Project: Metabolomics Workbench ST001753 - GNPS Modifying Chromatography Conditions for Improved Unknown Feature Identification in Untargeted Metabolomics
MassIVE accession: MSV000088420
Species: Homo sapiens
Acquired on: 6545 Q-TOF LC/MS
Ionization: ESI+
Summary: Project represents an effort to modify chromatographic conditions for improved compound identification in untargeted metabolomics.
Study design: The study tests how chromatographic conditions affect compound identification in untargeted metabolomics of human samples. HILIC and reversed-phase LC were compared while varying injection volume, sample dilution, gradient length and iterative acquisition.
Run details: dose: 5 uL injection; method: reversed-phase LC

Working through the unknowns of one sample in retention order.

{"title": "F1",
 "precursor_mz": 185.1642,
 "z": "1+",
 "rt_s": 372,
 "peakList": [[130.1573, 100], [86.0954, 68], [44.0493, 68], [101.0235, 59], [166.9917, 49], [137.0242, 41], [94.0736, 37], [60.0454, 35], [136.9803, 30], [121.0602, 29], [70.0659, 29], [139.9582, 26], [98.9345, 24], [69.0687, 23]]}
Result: Fragments with one fitting formula: 86.0954 C5H12N+, 70.0659 C4H8N+, 69.0687 C5H9+, 60.0454 C2H6NO+, 44.0493 C2H6N+. Formula: undetermined. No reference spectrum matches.

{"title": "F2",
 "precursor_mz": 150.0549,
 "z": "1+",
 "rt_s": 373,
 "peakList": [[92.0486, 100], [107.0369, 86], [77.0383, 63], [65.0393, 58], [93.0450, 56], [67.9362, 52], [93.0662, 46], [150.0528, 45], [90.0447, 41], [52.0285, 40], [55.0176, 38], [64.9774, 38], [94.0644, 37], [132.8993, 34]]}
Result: Likely formula C8H7NO2 ([M+H]+, ion C8H8NO2+).
Fragment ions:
- 55.0176 C3H3O+ (loss of C5H5NO)
- 65.0393 C5H5+ (loss of C3H3NO2)
- 77.0383 C6H5+ (loss of C2H3NO2)
- 92.0486 C6H6N+ (loss of C2H2O2)
- 94.0644 C6H8N+ (loss of C2O2)
- 107.0369 C6H5NO+•
Candidates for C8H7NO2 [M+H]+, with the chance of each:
- [(6Z)-6-methoxyiminocyclohexa-2,4-dien-1-ylidene]methanone, CON=C1C=CC=CC1=C=O: 4%
- 6-methylfuro[2,3-b]pyridin-3-ol, Cc1ccc2c(O)coc2n1: 3%
- 7-methylfuro[2,3-c]pyridin-3-ol, Cc1nccc2c(O)coc12: 3%
- something else: 90%

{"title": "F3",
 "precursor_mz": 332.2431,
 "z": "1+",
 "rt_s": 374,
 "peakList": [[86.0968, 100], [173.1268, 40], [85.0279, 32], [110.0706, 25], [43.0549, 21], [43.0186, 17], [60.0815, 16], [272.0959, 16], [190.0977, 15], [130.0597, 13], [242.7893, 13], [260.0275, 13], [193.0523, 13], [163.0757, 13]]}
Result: Tentative composition C17H34NO5+.

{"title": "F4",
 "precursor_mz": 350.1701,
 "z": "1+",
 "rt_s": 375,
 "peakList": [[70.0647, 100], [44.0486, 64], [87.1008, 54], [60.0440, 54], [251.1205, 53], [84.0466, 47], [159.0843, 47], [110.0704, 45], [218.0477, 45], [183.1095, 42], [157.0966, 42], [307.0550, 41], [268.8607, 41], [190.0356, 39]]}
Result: Fragments with one fitting formula: 70.0647 C4H8N+, 60.0440 C2H6NO+, 44.0486 C2H6N+. Formula: undetermined. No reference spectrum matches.

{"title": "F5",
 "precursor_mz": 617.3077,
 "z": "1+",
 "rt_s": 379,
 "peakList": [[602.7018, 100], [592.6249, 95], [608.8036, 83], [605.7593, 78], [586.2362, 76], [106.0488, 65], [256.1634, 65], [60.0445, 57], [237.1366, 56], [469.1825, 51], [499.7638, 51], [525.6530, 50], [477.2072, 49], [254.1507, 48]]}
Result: Fragments with one fitting formula: 106.0488 C3H8NO3+, 60.0445 C2H6NO+. Formula: undetermined. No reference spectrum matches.

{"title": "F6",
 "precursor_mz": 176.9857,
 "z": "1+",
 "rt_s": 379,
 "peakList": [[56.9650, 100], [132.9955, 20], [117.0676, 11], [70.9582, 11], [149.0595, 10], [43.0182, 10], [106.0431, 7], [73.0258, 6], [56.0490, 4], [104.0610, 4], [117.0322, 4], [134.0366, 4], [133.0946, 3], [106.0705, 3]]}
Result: Precursor loses CO2 to 132.9955. Fragments with one fitting formula: 43.0182 C2H3O+. Formula: undetermined. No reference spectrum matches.

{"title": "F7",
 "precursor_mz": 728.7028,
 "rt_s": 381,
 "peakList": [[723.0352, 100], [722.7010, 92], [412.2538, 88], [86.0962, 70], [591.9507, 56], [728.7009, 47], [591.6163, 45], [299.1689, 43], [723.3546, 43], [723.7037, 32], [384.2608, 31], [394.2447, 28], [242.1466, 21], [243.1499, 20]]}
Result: Fragments with one fitting formula: 86.0962 C5H12N+. Formula: undetermined. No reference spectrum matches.

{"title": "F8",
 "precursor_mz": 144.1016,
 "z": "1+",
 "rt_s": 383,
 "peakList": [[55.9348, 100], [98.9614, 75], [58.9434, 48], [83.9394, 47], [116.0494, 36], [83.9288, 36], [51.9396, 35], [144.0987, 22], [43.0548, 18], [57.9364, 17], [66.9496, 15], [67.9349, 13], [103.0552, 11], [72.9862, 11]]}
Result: Tentative composition C7H14NO2+. Some main peaks are unassigned, so the spectrum may be mixed.

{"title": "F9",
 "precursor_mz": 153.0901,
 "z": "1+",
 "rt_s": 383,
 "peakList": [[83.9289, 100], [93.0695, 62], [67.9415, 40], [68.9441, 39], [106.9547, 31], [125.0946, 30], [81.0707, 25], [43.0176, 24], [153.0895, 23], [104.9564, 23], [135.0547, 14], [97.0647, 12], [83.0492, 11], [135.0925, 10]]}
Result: Precursor loses CO to 125.0946, C2H4O2 to 93.0695. Fragments with one fitting formula: 93.0695 C7H9+, 81.0707 C6H9+, 43.0176 C2H3O+. Formula: undetermined. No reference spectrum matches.

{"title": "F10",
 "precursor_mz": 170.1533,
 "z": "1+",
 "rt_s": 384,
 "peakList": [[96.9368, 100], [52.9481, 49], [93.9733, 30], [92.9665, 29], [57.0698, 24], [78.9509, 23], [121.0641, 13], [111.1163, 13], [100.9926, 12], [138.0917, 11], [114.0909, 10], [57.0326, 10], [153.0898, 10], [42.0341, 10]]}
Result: Precursor loses C4H8 to 114.0909. Fragments with one fitting formula: 111.1163 C8H15+, 57.0698 C4H9+, 57.0326 C3H5O+, 42.0341 C2H4N+. Formula: undetermined. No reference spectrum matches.

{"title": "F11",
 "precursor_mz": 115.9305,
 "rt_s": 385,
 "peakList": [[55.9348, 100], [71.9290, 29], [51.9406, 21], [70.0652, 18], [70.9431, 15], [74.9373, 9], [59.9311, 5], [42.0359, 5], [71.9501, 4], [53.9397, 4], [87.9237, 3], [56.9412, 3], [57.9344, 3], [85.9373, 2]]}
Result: Reads as inorganic or metal-containing ion.

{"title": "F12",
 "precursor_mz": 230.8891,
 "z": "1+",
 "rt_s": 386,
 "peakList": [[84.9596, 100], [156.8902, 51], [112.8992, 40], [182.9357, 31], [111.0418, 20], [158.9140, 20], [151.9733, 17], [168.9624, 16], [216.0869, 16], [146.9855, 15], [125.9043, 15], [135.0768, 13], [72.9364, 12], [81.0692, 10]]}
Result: Reads as inorganic or metal-containing ion. A better scan would help confirm this.

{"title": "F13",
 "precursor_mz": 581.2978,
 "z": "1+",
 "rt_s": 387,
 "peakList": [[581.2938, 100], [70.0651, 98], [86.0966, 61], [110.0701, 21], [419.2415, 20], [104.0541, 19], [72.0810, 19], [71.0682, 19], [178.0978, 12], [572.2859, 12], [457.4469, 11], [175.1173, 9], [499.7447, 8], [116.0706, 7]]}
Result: Precursor loses C6H10O5 to 419.2415. Fragments with one fitting formula: 116.0706 C5H10NO2+, 86.0966 C5H12N+, 72.0810 C4H10N+, 70.0651 C4H8N+. Formula: undetermined. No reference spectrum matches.

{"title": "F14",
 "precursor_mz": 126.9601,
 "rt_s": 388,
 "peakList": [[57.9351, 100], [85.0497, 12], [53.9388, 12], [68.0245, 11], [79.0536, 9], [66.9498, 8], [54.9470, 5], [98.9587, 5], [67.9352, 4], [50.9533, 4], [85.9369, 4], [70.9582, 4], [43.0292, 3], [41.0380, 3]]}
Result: Reads as inorganic or metal-containing ion.

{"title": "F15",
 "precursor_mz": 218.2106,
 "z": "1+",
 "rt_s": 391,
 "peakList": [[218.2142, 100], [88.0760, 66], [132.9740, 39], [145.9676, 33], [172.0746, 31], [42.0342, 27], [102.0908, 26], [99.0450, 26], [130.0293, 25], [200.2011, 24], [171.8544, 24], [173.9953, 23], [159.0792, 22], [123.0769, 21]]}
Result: Fragments with one fitting formula: 88.0760 C4H10NO+. Formula: undetermined. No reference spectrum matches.
